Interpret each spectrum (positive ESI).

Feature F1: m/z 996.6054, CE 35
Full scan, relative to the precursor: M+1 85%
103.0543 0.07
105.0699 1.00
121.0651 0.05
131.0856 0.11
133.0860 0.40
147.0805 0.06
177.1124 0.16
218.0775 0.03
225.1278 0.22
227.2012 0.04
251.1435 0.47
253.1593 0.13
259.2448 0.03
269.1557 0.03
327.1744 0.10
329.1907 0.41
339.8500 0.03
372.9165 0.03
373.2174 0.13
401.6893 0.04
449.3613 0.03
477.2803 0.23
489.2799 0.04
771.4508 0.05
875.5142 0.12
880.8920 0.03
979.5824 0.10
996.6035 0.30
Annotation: By mass alone: 131.0856 C10H11+, 105.0699 C8H9+, 103.0543 C8H7+. Retention time: 2.0 min.

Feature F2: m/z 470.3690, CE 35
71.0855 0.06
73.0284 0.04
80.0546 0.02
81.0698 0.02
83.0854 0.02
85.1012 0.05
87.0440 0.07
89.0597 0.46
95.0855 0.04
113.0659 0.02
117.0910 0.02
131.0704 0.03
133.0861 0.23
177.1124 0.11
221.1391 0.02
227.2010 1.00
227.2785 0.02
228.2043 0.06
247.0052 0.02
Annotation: [M+NH4]+ of C23H48O8; best candidate, uncertain: CCCCCCCCCOCCOCCOCCOCCOCCOCCOCCO. Class: Organooxygen compounds. This scan alone may not settle the call. Estimated probability 0.57. The spectrum may be mixed. Retention time: 2.0 min.
Peak assignments: 227.2010 C14H27O2+ | 177.1124 C8H17O4+ | 95.0855 C7H11+ | 89.0597 C4H9O2+ | 87.0440 C4H7O2+ | 85.1012 C6H13+ | 73.0284 C3H5O2+ | 71.0855 C5H11+
Ranked candidates for C23H48O8 [M+NH4]+: CCCCCCCCCOCCOCCOCCOCCOCCOCCOCCO 0.57 | something else 0.43

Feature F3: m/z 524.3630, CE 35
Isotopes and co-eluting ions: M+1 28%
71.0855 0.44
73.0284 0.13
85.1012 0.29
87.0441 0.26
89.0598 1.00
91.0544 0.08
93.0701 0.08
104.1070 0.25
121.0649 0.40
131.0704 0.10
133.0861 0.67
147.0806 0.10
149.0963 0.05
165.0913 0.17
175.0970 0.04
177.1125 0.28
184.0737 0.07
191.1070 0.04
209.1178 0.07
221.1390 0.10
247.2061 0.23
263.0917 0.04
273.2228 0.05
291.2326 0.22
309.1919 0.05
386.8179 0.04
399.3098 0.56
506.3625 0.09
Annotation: Formula candidates: C26H54NO7S+ (92% of fragment height). If C26H54NO7S+: fragments: 399.3098 C23H43O5+, 309.1919 C14H29O7+, 247.2061 C17H27O+, 209.1178 C12H17O3+, 191.1070 C12H15O2+, 175.0970 C8H15O4+, 165.0913 C10H13O2+, 149.0963 C10H13O+, 147.0806 C10H11O+, 131.0704 C6H11O3+, 121.0649 C8H9O+, 93.0701 C7H9+, 91.0544 C7H7+, 87.0441 C4H7O2+, 85.1012 C6H13+, 73.0284 C3H5O2+, 71.0855 C5H11+. Retention time: 2.0 min.

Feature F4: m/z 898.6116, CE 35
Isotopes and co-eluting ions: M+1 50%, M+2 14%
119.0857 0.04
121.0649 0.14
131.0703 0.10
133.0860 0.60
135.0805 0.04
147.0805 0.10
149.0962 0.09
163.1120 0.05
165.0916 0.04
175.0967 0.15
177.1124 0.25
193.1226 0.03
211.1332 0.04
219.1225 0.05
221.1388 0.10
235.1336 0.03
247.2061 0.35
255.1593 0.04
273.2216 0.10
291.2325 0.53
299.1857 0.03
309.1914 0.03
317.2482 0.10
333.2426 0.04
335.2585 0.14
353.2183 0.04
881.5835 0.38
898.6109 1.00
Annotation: Tentatively CCCCCCCCCc1ccc(OCCOCCOCCOCCOCCOCCOCCOCCOCCOCCOCCOCCOCCOCCOCCO)cc1 or a related isomer (C45H84O16, [M+NH4]+). Estimated probability 0.51. Retention time: 2.0 min.
Peak assignments: 898.6109 C45H88NO16+ (precursor) | 881.5835 C45H85O16+ (NH3 lost) | 353.2183 C16H33O8+ | 335.2585 C21H35O3+ | 333.2426 C21H33O3+ | 317.2482 C21H33O2+ | 309.1914 C14H29O7+ | 299.1857 C16H27O5+ | 291.2325 C19H31O2+ | 273.2216 C19H29O+ | 255.1593 C14H23O4+ | 247.2061 C17H27O+ | 235.1336 C14H19O3+ | 221.1388 C10H21O5+ | 219.1225 C10H19O5+ | 211.1332 C12H19O3+ | 193.1226 C12H17O2+ | 177.1124 C8H17O4+ | 175.0967 C8H15O4+ | 165.0916 C10H13O2+ | 163.1120 C11H15O+ | 149.0962 C10H13O+ | 147.0805 C10H11O+ | 135.0805 C9H11O+ | 131.0703 C6H11O3+ | 121.0649 C8H9O+ | 119.0857 C9H11+
Ranked candidates for C45H84O16 [M+NH4]+: CCCCCCCCCc1ccc(OCCOCCOCCOCCOCCOCCOCCOCCOCCOCCOCCOCCOCCOCCOCCO)cc1 0.25 | CCCCCC(C)(CC)c1ccc(OCCOCCOCCOCCOCCOCCOCCOCCOCCOCCOCCOCCOCCOCCOCCO)cc1 0.04 | something else 0.71

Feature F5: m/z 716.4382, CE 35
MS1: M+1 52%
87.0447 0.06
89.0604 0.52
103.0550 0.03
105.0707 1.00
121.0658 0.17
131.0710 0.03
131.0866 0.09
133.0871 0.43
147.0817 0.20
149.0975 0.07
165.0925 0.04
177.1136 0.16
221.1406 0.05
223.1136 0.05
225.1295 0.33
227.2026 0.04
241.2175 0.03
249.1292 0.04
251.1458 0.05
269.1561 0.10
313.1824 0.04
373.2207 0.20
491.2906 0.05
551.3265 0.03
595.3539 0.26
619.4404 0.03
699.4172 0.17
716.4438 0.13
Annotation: By mass alone: 89.0604 C4H9O2+, 87.0447 C4H7O2+. Possible markers: 89.0604 (polyethylene glycol unit). Retention time: 2.0 min.

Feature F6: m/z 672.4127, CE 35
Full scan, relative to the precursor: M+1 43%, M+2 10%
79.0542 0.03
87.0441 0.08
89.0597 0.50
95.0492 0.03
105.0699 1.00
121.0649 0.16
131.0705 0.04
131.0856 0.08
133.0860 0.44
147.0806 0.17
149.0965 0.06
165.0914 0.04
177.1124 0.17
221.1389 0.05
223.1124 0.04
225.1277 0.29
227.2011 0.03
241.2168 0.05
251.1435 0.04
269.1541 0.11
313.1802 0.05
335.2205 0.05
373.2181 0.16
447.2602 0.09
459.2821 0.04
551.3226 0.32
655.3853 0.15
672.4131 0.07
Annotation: Tentative composition C38H58NO9+. This scan alone may not settle the call. Estimated probability 0.73. Retention time: 2.0 min.
Peak assignments: 672.4131 C38H58NO9+ (precursor) | 655.3853 C38H55O9+ (NH3 lost) | 551.3226 C30H47O9+ | 447.2602 C22H39O9+ | 313.1802 C20H25O3+ | 269.1541 C18H21O2+ | 241.2168 C15H29O2+ | 225.1277 C16H17O+ | 165.0914 C10H13O2+ | 149.0965 C10H13O+ | 147.0806 C10H11O+ | 131.0856 C10H11+ | 121.0649 C8H9O+ | 105.0699 C8H9+ | 87.0441 C4H7O2+
Ranked candidates for C38H54O9 [M+NH4]+: CC(OCCOCCOCCOCCOCCOCCOCCOCCOc1ccc(C(C)c2ccccc2)cc1)c1ccccc1 (in silico) 0.10 | something else 0.90

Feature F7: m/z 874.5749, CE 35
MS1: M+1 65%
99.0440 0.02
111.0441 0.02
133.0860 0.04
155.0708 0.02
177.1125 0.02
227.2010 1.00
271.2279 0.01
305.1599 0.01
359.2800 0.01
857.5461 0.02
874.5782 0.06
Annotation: Tentative composition C42H84NO17+. Estimated probability 0.66. Retention time: 2.0 min.
Peak assignments: 874.5782 C42H84NO17+ (precursor) | 227.2010 C14H27O2+

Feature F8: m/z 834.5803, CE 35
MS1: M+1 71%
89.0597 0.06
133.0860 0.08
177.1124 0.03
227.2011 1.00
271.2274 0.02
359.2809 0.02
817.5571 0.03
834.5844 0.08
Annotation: [M+NH4]+ of C40H80O16; probably CCCCCCCCCCCC(=O)OCCOCCOCCOCCOCCOCCOCCOCCOCCOCCOCCOCCOCCOCCO or a near isomer. Estimated probability 0.75. Retention time: 2.0 min.
Peak assignments: 834.5844 C40H84NO16+ (precursor) | 227.2011 C14H27O2+ | 89.0597 C4H9O2+
Ranked candidates for C40H80O16 [M+NH4]+: CCCCCCCCCCCC(=O)OCCOCCOCCOCCOCCOCCOCCOCCOCCOCCOCCOCCOCCOCCO 0.75 | something else 0.25

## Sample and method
Species: Homo sapiens
MS platform: Obitrap ID-X Tribrid
Time: 2-10 days (fresh, pre-placement)
Method: reversed-phase C18, positive ESI, lipidomics
Decomposition stage: Fresh
Clinical group: deceased body donor
Material: tibial bone
Title: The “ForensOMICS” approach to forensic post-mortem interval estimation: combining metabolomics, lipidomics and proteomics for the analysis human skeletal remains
